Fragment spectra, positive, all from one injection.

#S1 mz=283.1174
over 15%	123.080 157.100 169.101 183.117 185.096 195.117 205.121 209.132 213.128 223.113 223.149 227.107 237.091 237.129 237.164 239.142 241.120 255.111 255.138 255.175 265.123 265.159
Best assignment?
Best ion formula, uncertain: C14H19O6+. This scan alone may not settle the call. Retention time: 9.5 min.

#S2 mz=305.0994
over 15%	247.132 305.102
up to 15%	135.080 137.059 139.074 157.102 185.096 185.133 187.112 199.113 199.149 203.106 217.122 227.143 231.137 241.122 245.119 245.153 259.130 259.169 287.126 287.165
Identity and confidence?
Small ions: 135.080 C9H11O+. Retention time: 9.6 min.

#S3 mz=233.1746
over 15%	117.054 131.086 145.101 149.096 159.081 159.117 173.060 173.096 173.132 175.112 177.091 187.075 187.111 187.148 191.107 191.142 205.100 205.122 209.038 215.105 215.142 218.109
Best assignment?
Small ions: 117.054 C5H9O3+. Retention time: 9.6 min.

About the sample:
Source given for the study: environmental samples
Acquired on: Q Exactive
Preparation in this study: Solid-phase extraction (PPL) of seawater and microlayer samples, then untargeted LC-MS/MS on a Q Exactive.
Study design: Marine mesocosm experiment with a phytoplankton bloom, sampling dissolved organic matter, total organic matter, sea surface microlayer and filters over about six weeks. Runs are dated daily, so the design is a time course across sample types.
Extract: solid-phase extraction (PPL)
Setting: seaspray mesocosm
Material: total organic matter
Project: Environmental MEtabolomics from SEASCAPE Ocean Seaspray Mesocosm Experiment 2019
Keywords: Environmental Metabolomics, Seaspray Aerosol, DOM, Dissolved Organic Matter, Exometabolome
